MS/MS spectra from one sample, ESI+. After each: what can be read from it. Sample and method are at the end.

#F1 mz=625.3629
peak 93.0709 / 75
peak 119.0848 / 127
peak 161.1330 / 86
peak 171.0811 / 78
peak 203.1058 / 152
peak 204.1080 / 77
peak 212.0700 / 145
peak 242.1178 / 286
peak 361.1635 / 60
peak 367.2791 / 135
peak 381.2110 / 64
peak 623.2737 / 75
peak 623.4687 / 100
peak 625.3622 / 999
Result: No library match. Formula: undetermined. Small ions: 161.1330 C12H17+, 119.0848 C9H11+. RT 575 s.

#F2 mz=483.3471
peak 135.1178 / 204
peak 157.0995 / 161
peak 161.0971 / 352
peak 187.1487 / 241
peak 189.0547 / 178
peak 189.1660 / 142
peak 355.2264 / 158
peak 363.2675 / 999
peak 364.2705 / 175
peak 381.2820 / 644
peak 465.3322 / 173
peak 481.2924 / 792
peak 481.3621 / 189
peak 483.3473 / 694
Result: Ion formula probably C31H47O4+. A better scan would help confirm this. RT 555 s.

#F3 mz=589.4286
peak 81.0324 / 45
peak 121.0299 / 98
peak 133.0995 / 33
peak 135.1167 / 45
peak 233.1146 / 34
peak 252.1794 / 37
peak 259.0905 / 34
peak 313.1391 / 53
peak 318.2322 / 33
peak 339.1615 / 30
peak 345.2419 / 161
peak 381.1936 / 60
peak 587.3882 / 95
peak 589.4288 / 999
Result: Ion formula probably C30H62NaO9+. Another ion of the same compound would help confirm this. RT 565 s.

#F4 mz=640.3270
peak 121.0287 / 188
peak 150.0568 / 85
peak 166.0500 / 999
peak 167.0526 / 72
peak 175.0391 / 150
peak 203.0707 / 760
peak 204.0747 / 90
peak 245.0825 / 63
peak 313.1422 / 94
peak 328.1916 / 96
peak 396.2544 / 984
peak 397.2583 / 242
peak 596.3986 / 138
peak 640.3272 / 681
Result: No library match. Formula candidates: C31H50N3O9S+ 0.12. RT 556 s.

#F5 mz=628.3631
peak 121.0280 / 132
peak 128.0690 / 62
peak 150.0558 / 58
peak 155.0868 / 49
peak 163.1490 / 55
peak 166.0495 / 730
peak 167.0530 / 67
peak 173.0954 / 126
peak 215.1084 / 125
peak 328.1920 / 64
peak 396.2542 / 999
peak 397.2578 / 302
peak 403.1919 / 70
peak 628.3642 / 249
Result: Ion formula probably C39H50NO6+. Confidence 0.65. RT 536 s.
Peak assignments: 628.3642 C39H50NO6+ precursor; 403.1919 C26H27O4+; 396.2542 C25H34NO3+; 328.1920 C20H26NO3+; 173.0954 C12H13O+; 166.0495 C8H8NO3+; 163.1490 C12H19+; 150.0558 C8H8NO2+; 121.0280 C7H5O2+

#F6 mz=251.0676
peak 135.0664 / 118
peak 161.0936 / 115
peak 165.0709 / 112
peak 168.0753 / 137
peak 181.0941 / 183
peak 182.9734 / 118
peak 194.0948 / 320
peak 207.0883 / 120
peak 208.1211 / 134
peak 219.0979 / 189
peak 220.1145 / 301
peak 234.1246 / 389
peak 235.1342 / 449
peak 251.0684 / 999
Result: Ion formula probably C14H12NaO3+. A better scan would help confirm this. Much of the strong signal is not assigned to this ion. RT 532 s.

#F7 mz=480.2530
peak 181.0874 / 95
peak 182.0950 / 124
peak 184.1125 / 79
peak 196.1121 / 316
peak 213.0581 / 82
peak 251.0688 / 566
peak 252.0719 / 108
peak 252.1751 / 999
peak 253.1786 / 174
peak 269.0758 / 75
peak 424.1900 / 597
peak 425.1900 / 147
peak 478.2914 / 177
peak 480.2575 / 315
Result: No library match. Formula candidates: C24H38N3O5S+ 0.25. Losses from the precursor: C4H8 to 424.1900. RT 570 s.

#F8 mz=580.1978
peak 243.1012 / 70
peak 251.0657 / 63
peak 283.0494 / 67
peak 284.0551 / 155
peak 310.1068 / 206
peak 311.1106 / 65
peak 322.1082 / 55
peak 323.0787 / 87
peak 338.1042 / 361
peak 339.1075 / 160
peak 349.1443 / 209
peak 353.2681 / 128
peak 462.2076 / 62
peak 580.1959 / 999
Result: C34H30NO8+; most likely C34H29NO8 as [M+H]+. No structure assigned. A better scan would help confirm this. Confidence 0.75. RT 546 s.
Peak assignments: 580.1959 C34H30NO8+ precursor; 462.2076 C31H28NO3+; 349.1443 C22H21O4+; 323.0787 C18H13NO5+•; 322.1082 C19H16NO4+; 310.1068 C18H16NO4+; 284.0551 C15H10NO5+; 243.1012 C15H15O3+

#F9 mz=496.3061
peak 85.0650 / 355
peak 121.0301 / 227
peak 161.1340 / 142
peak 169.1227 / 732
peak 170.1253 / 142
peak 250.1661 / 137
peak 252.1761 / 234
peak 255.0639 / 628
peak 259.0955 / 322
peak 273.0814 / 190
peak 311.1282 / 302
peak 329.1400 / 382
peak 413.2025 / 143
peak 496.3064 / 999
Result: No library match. Formula: undetermined. Small ions: 169.1227 C10H17O2+, 85.0650 C5H9O+. RT 535 s.

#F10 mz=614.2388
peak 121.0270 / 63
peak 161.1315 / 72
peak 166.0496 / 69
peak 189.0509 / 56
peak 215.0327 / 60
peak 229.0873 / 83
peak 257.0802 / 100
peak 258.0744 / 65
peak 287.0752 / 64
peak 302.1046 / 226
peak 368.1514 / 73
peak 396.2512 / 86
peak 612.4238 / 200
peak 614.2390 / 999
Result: Ion formula probably C35H36NO9+. A better scan would help confirm this. RT 536 s.

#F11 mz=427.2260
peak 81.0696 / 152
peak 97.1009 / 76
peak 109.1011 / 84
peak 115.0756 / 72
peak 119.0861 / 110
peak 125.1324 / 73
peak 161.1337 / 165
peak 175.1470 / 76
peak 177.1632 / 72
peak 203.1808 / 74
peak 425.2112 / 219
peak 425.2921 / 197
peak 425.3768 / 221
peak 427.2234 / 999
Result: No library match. Formula: undetermined. Small ions: 125.1324 C9H17+, 119.0861 C9H11+, 115.0756 C6H11O2+, 109.1011 C8H13+, 97.1009 C7H13+, 81.0696 C6H9+. RT 574 s.

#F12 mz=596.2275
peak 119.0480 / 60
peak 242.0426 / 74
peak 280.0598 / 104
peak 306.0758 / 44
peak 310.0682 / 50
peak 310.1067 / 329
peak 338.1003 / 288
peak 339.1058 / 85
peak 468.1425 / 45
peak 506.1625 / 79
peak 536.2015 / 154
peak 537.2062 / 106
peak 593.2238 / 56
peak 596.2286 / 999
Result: Ion formula probably C35H34NO8+. Another ion of the same compound would help confirm this. Confidence 0.56. RT 548 s.
Peak assignments: 596.2286 C35H34NO8+ precursor; 468.1425 C28H22NO6+; 338.1003 C16H18O8+•; 310.1067 C18H16NO4+; 310.0682 C14H14O8+•; 306.0758 C18H12NO4+; 280.0598 C16H10NO4+; 242.0426 C10H10O7+•

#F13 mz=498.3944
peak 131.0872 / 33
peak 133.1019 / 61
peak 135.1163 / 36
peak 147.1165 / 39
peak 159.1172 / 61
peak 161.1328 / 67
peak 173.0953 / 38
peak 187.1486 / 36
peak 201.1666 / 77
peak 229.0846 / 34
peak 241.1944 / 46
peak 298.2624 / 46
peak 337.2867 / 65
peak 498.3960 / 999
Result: Ion formula probably C32H52NO3+. RT 564 s.

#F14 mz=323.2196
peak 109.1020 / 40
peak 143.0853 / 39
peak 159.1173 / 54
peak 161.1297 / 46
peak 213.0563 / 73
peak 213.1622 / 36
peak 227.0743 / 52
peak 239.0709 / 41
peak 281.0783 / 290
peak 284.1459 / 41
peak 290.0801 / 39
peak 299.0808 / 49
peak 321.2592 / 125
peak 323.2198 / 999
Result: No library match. Formula: undetermined. RT 544 s.

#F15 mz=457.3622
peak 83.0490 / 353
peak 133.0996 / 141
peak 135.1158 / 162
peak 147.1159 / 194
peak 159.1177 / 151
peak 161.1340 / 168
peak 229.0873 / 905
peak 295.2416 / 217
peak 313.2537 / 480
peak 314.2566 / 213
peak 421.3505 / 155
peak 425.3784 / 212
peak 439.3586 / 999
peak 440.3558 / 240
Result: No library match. Formula: undetermined. Small ions: 83.0490 C5H7O+. RT 568 s.

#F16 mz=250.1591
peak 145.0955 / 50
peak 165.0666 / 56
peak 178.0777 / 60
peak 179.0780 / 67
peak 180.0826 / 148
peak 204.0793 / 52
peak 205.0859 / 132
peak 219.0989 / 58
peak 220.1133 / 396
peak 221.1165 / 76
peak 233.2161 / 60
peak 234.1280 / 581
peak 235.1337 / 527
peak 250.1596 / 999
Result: Ion formula probably C18H20N+. The call may need more than this one scan. RT 542 s.

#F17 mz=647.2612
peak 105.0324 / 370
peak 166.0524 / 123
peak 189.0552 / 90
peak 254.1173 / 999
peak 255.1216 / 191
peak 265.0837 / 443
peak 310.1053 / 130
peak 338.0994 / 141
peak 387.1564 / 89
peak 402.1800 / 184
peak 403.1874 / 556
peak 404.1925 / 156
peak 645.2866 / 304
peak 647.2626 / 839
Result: Ion formula C38H40NaO8+; adduct and structure open. A better scan would help confirm this. RT 569 s.

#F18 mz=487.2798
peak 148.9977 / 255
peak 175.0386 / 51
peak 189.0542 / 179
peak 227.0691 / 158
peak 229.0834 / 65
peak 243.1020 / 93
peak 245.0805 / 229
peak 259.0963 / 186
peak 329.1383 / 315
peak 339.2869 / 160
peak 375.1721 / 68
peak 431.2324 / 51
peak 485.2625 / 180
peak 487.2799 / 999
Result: Ion formula probably C23H45NaO7P+. A better scan would help confirm this. RT 532 s.

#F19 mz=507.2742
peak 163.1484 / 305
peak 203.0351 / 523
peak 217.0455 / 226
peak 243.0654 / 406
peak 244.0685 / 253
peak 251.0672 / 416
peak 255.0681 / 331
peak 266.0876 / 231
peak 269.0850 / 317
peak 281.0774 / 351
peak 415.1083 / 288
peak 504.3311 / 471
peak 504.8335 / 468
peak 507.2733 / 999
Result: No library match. Formula: undetermined. Small ions: 163.1484 C12H19+. RT 550 s.

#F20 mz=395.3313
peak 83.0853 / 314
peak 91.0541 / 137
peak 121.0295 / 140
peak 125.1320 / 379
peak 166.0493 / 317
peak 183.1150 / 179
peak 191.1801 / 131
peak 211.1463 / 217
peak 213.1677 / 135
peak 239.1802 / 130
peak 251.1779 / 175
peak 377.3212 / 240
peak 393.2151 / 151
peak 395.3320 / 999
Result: Ion formula probably C28H43O+. RT 541 s.

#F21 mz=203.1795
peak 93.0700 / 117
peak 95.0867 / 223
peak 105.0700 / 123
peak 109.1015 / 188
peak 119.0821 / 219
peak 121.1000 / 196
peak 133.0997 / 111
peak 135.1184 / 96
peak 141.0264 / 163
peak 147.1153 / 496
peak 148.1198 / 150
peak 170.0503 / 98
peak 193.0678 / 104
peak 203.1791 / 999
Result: Ion formula C15H23+; adduct and structure open. RT 570 s.

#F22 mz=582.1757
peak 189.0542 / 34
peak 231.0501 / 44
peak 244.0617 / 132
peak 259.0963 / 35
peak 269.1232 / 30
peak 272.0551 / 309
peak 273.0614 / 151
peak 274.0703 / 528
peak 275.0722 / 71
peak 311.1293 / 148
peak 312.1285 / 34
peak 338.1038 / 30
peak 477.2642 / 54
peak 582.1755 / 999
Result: Ion formula probably C33H28NO9+. Confidence 0.85. RT 533 s.
Peak assignments: 582.1755 C33H28NO9+ precursor; 311.1293 C22H17NO+•; 274.0703 C14H12NO5+; 272.0551 C14H10NO5+; 259.0963 C15H15O4+; 231.0501 C9H11O7+; 189.0542 C11H9O3+

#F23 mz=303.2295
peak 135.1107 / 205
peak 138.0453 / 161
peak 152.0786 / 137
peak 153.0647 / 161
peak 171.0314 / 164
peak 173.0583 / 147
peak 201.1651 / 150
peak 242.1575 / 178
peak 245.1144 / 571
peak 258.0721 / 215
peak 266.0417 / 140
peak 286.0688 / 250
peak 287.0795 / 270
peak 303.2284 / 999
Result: Ion formula C18H32NaO2+; adduct and structure open. Another ion of the same compound would help confirm this. Much of the strong signal is not assigned to this ion. RT 568 s.

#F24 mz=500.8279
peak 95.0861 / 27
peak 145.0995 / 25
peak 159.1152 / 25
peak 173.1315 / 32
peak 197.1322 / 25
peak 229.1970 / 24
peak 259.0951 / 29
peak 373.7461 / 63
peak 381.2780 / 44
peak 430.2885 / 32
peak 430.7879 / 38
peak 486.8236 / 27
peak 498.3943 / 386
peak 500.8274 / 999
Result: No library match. Formula: undetermined. Small ions: 173.1315 C13H17+, 95.0861 C7H11+. RT 562 s.

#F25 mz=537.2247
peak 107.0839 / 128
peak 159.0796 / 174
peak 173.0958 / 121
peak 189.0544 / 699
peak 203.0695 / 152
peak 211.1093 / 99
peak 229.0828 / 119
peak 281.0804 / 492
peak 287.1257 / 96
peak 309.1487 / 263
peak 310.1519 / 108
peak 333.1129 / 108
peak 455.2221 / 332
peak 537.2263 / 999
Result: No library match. Formula: undetermined. RT 541 s.

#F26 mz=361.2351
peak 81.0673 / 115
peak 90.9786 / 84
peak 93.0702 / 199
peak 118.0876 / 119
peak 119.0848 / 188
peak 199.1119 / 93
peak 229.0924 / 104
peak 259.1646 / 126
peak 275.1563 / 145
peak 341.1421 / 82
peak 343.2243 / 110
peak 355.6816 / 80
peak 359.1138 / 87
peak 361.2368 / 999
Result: C20H34NaO4+; most likely C20H34O4 as [M+Na]+. No structure assigned. RT 547 s.

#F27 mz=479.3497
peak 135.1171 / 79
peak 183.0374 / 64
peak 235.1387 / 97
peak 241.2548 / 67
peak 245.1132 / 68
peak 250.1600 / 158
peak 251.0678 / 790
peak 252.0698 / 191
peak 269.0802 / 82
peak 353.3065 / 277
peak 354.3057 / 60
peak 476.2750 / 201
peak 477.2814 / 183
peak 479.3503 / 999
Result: Ion formula probably C30H48NaO3+. RT 565 s.

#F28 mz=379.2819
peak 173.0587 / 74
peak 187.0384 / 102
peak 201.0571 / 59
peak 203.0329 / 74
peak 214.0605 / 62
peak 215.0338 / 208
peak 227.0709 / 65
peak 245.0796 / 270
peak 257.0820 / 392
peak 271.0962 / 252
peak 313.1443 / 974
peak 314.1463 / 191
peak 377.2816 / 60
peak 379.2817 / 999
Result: Ion formula C21H40NaO4+; adduct and structure open. Another ion of the same compound would help confirm this. Much of the strong signal is not assigned to this ion. RT 568 s.

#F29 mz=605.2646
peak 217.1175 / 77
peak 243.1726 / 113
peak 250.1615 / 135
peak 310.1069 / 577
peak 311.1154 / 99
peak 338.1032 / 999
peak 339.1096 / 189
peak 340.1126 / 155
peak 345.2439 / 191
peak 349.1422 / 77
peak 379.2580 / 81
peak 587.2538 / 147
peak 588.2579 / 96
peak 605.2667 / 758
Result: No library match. Formula candidates: C29H41N4O8S+ 0.13. Losses from the precursor: H2O to 587.2538. RT 574 s.

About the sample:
Organism: Citrus sinensis
Mass spectrometer: maXis 4G
Study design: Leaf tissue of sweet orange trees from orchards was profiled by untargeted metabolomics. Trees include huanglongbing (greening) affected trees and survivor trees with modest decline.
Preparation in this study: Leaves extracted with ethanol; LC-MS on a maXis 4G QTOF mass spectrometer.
Sample: material: leaf; extract: ethanol; method: maXis 4G LC-MS
Title: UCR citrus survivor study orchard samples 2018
